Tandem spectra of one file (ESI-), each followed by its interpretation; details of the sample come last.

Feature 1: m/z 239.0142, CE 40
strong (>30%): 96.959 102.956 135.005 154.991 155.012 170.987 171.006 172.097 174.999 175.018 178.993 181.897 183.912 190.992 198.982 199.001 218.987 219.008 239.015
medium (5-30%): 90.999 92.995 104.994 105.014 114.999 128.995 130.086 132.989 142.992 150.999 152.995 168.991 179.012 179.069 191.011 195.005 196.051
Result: Neutral losses: HF to 219.008. No confident formula. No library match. The spectrum may be mixed. RT 5.7 min.

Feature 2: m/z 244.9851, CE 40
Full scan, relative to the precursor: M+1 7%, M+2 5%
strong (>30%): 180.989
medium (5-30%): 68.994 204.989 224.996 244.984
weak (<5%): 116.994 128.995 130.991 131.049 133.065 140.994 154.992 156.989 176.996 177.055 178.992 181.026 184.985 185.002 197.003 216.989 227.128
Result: Tentative composition C8F7O-. Another ion of the same compound would help confirm this. RT 5.8 min.

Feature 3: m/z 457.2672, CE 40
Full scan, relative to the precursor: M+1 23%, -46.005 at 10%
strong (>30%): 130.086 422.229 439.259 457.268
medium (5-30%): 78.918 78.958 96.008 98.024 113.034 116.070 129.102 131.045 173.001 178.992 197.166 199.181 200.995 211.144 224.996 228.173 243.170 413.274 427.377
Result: Neutral losses: H2O + NH3 to 422.229, CO2 to 413.274. No confident formula. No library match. RT 5.7 min.

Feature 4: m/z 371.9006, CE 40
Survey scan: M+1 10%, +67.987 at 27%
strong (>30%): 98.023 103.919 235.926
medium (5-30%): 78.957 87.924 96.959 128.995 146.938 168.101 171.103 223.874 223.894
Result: Reads as inorganic or metal-containing ion. RT 5.8 min.

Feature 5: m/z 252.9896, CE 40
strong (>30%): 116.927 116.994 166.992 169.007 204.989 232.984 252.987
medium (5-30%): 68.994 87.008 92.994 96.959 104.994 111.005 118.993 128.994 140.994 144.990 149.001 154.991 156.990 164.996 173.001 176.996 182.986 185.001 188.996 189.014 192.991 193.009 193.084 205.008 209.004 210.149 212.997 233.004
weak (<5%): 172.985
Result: Likely copper adduct ion: CuC9H11O3Na-. The spectrum may be mixed. RT 5.8 min.

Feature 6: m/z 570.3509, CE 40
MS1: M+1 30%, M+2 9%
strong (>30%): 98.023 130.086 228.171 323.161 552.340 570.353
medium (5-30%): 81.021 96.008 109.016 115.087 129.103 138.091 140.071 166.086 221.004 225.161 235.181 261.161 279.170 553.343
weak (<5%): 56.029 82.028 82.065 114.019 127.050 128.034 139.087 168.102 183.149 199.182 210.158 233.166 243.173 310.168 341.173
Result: No confident formula. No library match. RT 5.8 min.

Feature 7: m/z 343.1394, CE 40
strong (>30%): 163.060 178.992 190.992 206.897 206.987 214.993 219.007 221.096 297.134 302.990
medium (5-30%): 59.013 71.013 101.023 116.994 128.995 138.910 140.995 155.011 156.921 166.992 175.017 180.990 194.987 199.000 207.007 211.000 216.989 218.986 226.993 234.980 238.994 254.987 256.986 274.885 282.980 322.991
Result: The ion is C16H23O8-. Much of the strong signal is not assigned to this ion. The spectrum may be mixed. RT 5.8 min.

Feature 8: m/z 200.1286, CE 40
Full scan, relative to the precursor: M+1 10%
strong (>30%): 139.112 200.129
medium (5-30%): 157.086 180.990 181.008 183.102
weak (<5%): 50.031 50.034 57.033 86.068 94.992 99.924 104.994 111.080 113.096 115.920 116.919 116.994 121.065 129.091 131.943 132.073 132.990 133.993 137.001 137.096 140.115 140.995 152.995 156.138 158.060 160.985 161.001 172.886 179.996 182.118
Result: Likely formula C10H19NO3 ([M-H]-, ion C10H18NO3-). RT 5.8 min.
Fragment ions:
200.129: precursor
183.102: C10H15O3- loss of NH3
182.118: C10H16NO2- loss of H2O
157.086: C8H13O3- loss of C2H5N
156.138: C9H18NO- loss of CO2
139.112: C9H15O- loss of CH3NO2
113.096: C7H13O- loss of C3H5NO2
111.080: C7H11O- loss of C3H7NO2
57.033: C3H5O-
Candidates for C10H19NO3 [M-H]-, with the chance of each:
10-amino-10-oxodecanoic acid, NC(=O)CCCCCCCCC(=O)O, p=0.18
not listed, p=0.82

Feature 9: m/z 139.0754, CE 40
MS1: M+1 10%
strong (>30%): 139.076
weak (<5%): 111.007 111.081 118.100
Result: Tentative composition C8H11O2-. Another ion of the same compound would help confirm this. RT 5.8 min.

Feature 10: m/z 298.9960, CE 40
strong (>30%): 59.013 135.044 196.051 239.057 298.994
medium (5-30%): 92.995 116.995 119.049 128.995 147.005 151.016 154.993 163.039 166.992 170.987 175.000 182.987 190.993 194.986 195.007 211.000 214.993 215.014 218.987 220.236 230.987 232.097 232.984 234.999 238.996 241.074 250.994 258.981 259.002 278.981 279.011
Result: No confident formula. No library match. The spectrum may be mixed. RT 5.8 min.

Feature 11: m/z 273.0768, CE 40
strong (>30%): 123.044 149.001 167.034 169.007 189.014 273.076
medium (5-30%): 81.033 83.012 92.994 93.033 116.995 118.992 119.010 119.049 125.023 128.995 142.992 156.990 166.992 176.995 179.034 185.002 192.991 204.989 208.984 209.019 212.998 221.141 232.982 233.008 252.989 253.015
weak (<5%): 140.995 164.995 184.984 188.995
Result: Tentatively phloretin, O=C(CCc1ccc(O)cc1)c1c(O)cc(O)cc1O (C15H14O5, [M-H]-). The spectrum may be mixed. RT 5.7 min.

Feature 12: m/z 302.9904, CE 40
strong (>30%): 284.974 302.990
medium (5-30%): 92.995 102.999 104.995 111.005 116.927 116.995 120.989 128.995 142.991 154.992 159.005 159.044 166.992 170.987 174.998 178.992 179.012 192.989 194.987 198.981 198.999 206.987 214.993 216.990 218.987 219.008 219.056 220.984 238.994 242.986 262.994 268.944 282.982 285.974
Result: No confident formula. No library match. The spectrum may be mixed. RT 5.8 min.

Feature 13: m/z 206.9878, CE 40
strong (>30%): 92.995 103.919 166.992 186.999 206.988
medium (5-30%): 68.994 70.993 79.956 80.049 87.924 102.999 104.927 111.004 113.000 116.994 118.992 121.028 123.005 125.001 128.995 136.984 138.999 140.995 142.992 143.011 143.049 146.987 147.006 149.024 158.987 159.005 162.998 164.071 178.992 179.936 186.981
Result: Tentative composition C5HF6O2-. Another ion of the same compound would help confirm this. The spectrum may be mixed. RT 5.7 min.
Fragment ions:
206.988: precursor
186.981: C5F5O2- loss of HF
178.992: C4HF6O- loss of CO
162.998: C4HF6- loss of CO2
158.987: C4F5O- loss of CHFO
146.987: C3F5O- loss of C2HFO
142.992: C4F5- loss of CHFO2
136.984: C4F3O2- loss of CHF3
125.001: C4HF4- loss of CF2O2
118.992: C2F5- loss of C3HFO2
116.994: C5F3- loss of HF3O2
102.999: C4HF2O-
92.995: C3F3-
70.993: C3FO-
68.994: CF3-

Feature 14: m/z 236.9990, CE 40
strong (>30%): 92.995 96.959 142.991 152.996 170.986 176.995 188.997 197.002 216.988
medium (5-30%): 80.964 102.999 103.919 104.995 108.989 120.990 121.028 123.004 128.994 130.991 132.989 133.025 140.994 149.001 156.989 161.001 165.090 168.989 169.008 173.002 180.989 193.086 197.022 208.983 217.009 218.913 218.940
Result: Tentative composition C6H3F6O3-. The spectrum may be mixed. RT 5.8 min.

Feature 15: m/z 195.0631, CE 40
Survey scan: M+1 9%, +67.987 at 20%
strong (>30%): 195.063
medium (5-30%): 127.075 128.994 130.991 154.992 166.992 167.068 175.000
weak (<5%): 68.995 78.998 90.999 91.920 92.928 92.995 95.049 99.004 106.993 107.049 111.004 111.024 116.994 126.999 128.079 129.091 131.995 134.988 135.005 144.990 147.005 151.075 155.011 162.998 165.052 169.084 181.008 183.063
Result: Neutral losses: CO to 167.068, C5H8 to 126.999. No confident formula. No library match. RT 5.7 min.

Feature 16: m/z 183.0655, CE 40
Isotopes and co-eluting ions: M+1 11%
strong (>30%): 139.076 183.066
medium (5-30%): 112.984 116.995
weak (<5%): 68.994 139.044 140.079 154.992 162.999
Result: Tentative composition C9H11O4-. Another ion of the same compound would help confirm this. RT 5.7 min.
Fragment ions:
183.066: precursor
139.076: C8H11O2- loss of CO2

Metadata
Species: Edwardsiella tarda
MS platform: Agilent 6470A
Material: Bacterial cells
Strain: ATCC 15947
Medium: M9 minimal medium
Treatment: exogenous L-arginine
Time: 5 h
Sample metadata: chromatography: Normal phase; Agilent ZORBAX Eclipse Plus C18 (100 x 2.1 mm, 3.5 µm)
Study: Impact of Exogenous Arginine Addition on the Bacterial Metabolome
